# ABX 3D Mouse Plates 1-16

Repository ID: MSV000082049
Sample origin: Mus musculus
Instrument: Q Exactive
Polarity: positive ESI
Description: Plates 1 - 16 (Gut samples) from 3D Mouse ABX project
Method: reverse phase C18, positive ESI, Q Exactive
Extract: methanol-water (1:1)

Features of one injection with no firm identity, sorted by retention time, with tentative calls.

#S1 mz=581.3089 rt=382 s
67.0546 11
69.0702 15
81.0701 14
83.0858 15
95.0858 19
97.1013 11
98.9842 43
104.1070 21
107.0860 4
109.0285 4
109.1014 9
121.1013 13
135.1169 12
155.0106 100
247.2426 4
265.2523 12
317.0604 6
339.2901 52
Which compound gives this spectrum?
A weak lead: LPI 18:1, C27H51O12P, [M+H-H2O]+.
Assigned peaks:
m/z 67.0546 C5H7+
m/z 69.0702 C5H9+
m/z 81.0701 C6H9+
m/z 83.0858 C6H11+
m/z 95.0858 C7H11+
m/z 97.1013 C7H13+
m/z 98.9842 H4O4P+
m/z 109.1014 C8H13+
m/z 121.1013 C9H13+
m/z 135.1169 C10H15+
m/z 155.0106 C3H8O5P+
m/z 265.2523 C18H33O+
m/z 339.2901 C21H39O3+

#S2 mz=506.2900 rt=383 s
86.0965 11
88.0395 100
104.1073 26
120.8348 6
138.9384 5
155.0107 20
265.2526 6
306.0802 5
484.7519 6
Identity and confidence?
A weak lead: LPS O-18:3, C24H44NO8P, [M+H]+.
Assigned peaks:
m/z 86.0965 C5H12N+
m/z 88.0395 C3H6NO2+
m/z 104.1073 C5H14NO+
m/z 155.0107 C3H8O5P+
m/z 265.2526 C18H33O+

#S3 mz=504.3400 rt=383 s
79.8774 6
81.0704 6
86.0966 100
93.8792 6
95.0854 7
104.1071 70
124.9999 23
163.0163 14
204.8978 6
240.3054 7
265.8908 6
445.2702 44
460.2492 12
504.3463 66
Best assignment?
A weak lead: LPC O-16:0, C24H52NO6P, [M+Na]+.
Assigned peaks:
m/z 81.0704 C6H9+
m/z 86.0966 C5H12N+
m/z 95.0854 C7H11+
m/z 104.1071 C5H14NO+
m/z 445.2702 C21H43NaO6P+ loss of C3H9N
m/z 504.3463 C24H52NNaO6P+ (precursor)

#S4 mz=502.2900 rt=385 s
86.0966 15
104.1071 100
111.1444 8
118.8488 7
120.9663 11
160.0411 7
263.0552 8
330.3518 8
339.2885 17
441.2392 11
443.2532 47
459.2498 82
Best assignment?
Probably LPE 18:1, C23H46NO7P, as [M+Na]+.
Assigned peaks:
m/z 86.0966 C5H12N+
m/z 104.1071 C5H14NO+
m/z 441.2392 C21H39NaO6P+ loss of C2H7NO
m/z 443.2532 C21H41NaO6P+ loss of C2H5NO
m/z 459.2498 C21H41NaO7P+ loss of C2H5N

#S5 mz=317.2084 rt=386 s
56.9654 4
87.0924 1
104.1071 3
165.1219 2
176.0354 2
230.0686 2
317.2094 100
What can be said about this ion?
Composition C18H30NaO3+; not identified further. Another ion of the same compound would help confirm this.

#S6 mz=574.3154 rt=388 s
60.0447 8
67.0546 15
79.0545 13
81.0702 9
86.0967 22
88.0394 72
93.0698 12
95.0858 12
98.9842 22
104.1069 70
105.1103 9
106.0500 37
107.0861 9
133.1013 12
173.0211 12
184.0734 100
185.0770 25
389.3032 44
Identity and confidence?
Probably LPS 22:4, C28H48NO9P, as [M+H]+.
Assigned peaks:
m/z 60.0447 C2H6NO+
m/z 67.0546 C5H7+
m/z 79.0545 C6H7+
m/z 81.0702 C6H9+
m/z 86.0967 C5H12N+
m/z 88.0394 C3H6NO2+
m/z 93.0698 C7H9+
m/z 95.0858 C7H11+
m/z 98.9842 H4O4P+
m/z 104.1069 C5H14NO+
m/z 106.0500 C3H8NO3+
m/z 107.0861 C8H11+
m/z 133.1013 C10H13+
m/z 173.0211 C3H10O6P+
m/z 184.0734 C5H15NO4P+

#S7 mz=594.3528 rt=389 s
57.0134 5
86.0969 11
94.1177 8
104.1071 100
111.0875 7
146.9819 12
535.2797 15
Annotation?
A weak lead: LPC 22:4, C30H54NO7P, [M+Na]+.
Assigned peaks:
m/z 86.0969 C5H12N+
m/z 104.1071 C5H14NO+
m/z 146.9819 C2H5NaO4P+
m/z 535.2797 C27H45NaO7P+ loss of C3H9N

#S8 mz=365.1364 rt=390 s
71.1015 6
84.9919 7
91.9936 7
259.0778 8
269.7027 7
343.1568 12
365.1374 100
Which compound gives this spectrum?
Tentative composition C20H22NaO5+. A better scan would help confirm this.

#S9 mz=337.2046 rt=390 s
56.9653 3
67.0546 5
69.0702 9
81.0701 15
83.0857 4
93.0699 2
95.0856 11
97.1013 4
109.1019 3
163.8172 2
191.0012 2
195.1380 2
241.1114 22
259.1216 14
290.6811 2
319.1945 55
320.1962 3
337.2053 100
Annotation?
Tentative formulas, best first: C19H30ClN2O+ (score 0.35, explains 66%); C16H33O5S+ (score 0.26, explains 66%). Precursor loses H2O to 319.1945. Small ions: 109.1019 C8H13+, 97.1013 C7H13+, 95.0856 C7H11+, 83.0857 C6H11+, 81.0701 C6H9+, 69.0702 C5H9+, 67.0546 C5H7+.

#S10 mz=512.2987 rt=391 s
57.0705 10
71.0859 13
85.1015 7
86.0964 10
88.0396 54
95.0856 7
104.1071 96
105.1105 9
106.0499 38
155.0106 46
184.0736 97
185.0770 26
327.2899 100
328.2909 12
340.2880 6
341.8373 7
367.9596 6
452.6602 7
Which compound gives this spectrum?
A weak lead: LPS 17:0, C23H46NO9P, [M+H]+.
Assigned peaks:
m/z 57.0705 C4H9+
m/z 71.0859 C5H11+
m/z 85.1015 C6H13+
m/z 86.0964 C5H12N+
m/z 88.0396 C3H6NO2+
m/z 95.0856 C7H11+
m/z 104.1071 C5H14NO+
m/z 106.0499 C3H8NO3+
m/z 155.0106 C3H8O5P+
m/z 184.0736 C5H15NO4P+
m/z 327.2899 C20H39O3+ loss of C3H8NO6P

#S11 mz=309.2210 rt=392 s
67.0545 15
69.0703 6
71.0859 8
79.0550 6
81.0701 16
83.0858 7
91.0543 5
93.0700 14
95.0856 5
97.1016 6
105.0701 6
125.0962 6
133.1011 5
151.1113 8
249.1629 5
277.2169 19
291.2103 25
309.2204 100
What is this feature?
Composition C22H29O+; not identified further. A better scan would help confirm this.
Assigned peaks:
m/z 67.0545 C5H7+
m/z 69.0703 C5H9+
m/z 71.0859 C5H11+
m/z 79.0550 C6H7+
m/z 81.0701 C6H9+
m/z 83.0858 C6H11+
m/z 91.0543 C7H7+
m/z 93.0700 C7H9+
m/z 95.0856 C7H11+
m/z 97.1016 C7H13+
m/z 105.0701 C8H9+
m/z 125.0962 C8H13O+ loss of C14H16
m/z 133.1011 C10H13+ loss of C12H16O
m/z 151.1113 C10H15O+ loss of C12H14
m/z 291.2103 C22H27+ loss of H2O
m/z 309.2204 C22H29O+ (precursor)
Structure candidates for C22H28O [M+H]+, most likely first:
10% CCc1cccc(-c2ccc(CO)cc2C2CCCC2(C)C)c1
90% other

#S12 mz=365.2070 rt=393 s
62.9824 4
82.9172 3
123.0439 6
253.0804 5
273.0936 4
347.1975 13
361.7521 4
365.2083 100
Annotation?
Tentative composition C19H29N2O5+.

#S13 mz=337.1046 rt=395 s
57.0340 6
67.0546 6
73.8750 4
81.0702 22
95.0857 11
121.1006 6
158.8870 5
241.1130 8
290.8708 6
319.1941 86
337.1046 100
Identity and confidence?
Ion C18H18NaO5+, likely [M+Na]+ of C18H18O5; structure open.

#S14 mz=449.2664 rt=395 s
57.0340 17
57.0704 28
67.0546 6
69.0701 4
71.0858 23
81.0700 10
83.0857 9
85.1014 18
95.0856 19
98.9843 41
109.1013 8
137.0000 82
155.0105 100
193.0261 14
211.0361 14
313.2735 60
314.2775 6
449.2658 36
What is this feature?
Ion C22H42O7P+, likely [M+H]+ of C22H41O7P; structure open. Another ion of the same compound would help confirm this.
Assigned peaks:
m/z 57.0340 C3H5O+
m/z 57.0704 C4H9+
m/z 67.0546 C5H7+
m/z 71.0858 C5H11+
m/z 81.0700 C6H9+
m/z 83.0857 C6H11+
m/z 85.1014 C6H13+
m/z 95.0856 C7H11+
m/z 98.9843 H4O4P+
m/z 109.1013 C8H13+
m/z 137.0000 C3H6O4P+
m/z 155.0105 C3H8O5P+
m/z 193.0261 C6H10O5P+
m/z 211.0361 C6H12O6P+
m/z 313.2735 C19H37O3+ loss of C3H5O4P
m/z 449.2658 C22H42O7P+ (precursor)

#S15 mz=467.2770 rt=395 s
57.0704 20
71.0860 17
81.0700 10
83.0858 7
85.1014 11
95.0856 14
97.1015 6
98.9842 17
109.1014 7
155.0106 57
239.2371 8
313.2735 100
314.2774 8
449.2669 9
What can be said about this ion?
Tentative composition C22H44O8P+. Class: Glycerophospholipids.
Assigned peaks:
m/z 57.0704 C4H9+
m/z 71.0860 C5H11+
m/z 81.0700 C6H9+
m/z 83.0858 C6H11+
m/z 85.1014 C6H13+
m/z 95.0856 C7H11+
m/z 97.1015 C7H13+
m/z 98.9842 H4O4P+
m/z 109.1014 C8H13+
m/z 155.0106 C3H8O5P+
m/z 239.2371 C16H31O+
m/z 313.2735 C19H37O3+ loss of C3H7O5P
m/z 449.2669 C22H42O7P+ loss of H2O

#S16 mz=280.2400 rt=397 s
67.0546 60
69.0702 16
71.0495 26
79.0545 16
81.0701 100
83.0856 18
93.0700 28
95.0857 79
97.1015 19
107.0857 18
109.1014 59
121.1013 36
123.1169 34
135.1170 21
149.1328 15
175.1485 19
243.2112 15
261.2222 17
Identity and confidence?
Small ions: 149.1328 C11H17+, 135.1170 C10H15+, 123.1169 C9H15+, 121.1013 C9H13+, 109.1014 C8H13+, 107.0857 C8H11+, 97.1015 C7H13+, 95.0857 C7H11+, 93.0700 C7H9+, 83.0856 C6H11+, 81.0701 C6H9+, 79.0545 C6H7+, 71.0495 C4H7O+, 69.0702 C5H9+, 67.0546 C5H7+.

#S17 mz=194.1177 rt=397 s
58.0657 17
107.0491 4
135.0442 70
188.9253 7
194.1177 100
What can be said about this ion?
Tentatively (4-carboxyphenyl)methyl-trimethylazanium, C[N+](C)(C)Cc1ccc(C(=O)O)cc1 (C11H16NO2, [M]+).
Assigned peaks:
m/z 58.0657 C3H8N+ loss of C8H8O2
m/z 107.0491 C7H7O+ loss of C4H9NO
m/z 135.0442 C8H7O2+ loss of C3H9N
m/z 194.1177 C11H16NO2+ (precursor)
Structure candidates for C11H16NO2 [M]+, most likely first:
57% (4-carboxyphenyl)methyl-trimethylazanium, C[N+](C)(C)Cc1ccc(C(=O)O)cc1
6% (3-carboxyphenyl)methyl-trimethylazanium, C[N+](C)(C)Cc1cccc(C(=O)O)c1
37% other

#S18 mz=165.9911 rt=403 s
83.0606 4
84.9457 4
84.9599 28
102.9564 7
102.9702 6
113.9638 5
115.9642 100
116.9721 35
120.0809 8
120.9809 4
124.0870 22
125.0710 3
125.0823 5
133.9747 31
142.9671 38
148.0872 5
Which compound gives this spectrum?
Likely inorganic or metal-containing ion.

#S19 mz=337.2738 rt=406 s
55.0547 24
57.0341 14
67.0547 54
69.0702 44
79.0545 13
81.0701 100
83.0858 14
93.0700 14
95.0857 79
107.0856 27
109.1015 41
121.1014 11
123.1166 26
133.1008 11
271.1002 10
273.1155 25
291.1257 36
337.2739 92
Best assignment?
A weak lead: MG 18:2, C21H38O4, [M+H-H2O]+.
Assigned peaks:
m/z 55.0547 C4H7+
m/z 57.0341 C3H5O+
m/z 67.0547 C5H7+
m/z 69.0702 C5H9+
m/z 79.0545 C6H7+
m/z 81.0701 C6H9+
m/z 83.0858 C6H11+
m/z 93.0700 C7H9+
m/z 95.0857 C7H11+
m/z 107.0856 C8H11+
m/z 109.1015 C8H13+
m/z 121.1014 C9H13+
m/z 123.1166 C9H15+
m/z 133.1008 C10H13+
m/z 337.2739 C21H37O3+ (precursor)

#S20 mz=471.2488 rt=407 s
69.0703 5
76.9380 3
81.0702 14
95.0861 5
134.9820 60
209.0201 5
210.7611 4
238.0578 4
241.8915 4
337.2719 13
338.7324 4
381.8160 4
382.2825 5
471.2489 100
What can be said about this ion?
Tentatively CCCCCC=CCC=CCCCCCCCC(=O)OCC(O)COP(=O)(O)OC or a related isomer (C22H41O7P, [M+Na]+). Class: Glycerophospholipids.
Assigned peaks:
m/z 69.0703 C5H9+
m/z 81.0702 C6H9+
m/z 95.0861 C7H11+
m/z 134.9820 CH5NaO4P+
m/z 337.2719 C19H38NaO3+ loss of C3H3O4P
m/z 471.2489 C22H41NaO7P+ (precursor)
Structure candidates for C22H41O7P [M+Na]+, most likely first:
53% CCCCCC=CCC=CCCCCCCCC(=O)OCC(O)COP(=O)(O)OC
6% CCCCCC=CCC=CCCCCCCCC(=O)OC(CO)COP(=O)(O)OC (in silico)
41% other

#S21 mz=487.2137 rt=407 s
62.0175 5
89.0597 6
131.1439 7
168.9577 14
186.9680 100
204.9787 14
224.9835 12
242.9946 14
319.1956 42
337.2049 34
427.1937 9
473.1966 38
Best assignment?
Small ions: 131.1439 C8H19O+, 89.0597 C4H9O2+.

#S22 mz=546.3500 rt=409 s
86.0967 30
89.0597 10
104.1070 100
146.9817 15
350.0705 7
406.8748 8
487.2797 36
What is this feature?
A weak lead: LPC 18:0, C26H54NO7P, [M+Na]+.
Assigned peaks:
m/z 86.0967 C5H12N+
m/z 104.1070 C5H14NO+
m/z 146.9817 C2H5NaO4P+
m/z 487.2797 C23H45NaO7P+ loss of C3H9N

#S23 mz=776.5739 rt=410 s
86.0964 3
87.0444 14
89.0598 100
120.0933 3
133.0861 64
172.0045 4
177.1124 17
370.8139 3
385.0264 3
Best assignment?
Tentative composition C38H82NO14+. Class: Organooxygen compounds.
Assigned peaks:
m/z 87.0444 C4H7O2+
m/z 89.0598 C4H9O2+
m/z 133.0861 C6H13O3+
m/z 177.1124 C8H17O4+
Structure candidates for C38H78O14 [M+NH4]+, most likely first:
42% CCCCCCCCCCCCOCCOCCOCCOCCOCCOCCOCCOCCOCCOCCOCCOCCOCCO
58% other

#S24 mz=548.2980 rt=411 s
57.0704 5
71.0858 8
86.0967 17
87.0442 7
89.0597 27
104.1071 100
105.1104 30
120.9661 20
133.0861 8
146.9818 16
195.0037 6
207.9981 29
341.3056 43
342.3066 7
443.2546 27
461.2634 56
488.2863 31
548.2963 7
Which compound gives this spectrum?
A weak lead: LPS 18:0, C24H48NO9P, [M+Na]+.
Assigned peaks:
m/z 57.0704 C4H9+
m/z 71.0858 C5H11+
m/z 86.0967 C5H12N+
m/z 87.0442 C4H7O2+
m/z 89.0597 C4H9O2+
m/z 104.1071 C5H14NO+
m/z 133.0861 C6H13O3+
m/z 146.9818 C2H5NaO4P+
m/z 195.0037 C3H9NaO6P+
m/z 207.9981 C3H8NNaO6P+
m/z 341.3056 C21H41O3+
m/z 461.2634 C21H43NaO7P+ loss of C3H5NO2
m/z 548.2963 C24H48NNaO9P+ (precursor)

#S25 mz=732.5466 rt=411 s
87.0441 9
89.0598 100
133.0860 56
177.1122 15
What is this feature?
Tentatively CCCCCCCCCCCCOCCOCCOCCOCCOCCOCCOCCOCCOCCOCCOCCOCCO or a related isomer (C36H74O13, [M+NH4]+). Class: Organooxygen compounds.
Assigned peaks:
m/z 87.0441 C4H7O2+
m/z 89.0598 C4H9O2+
m/z 133.0860 C6H13O3+
m/z 177.1122 C8H17O4+
Structure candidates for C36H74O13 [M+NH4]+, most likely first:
52% CCCCCCCCCCCCOCCOCCOCCOCCOCCOCCOCCOCCOCCOCCOCCOCCO
48% other
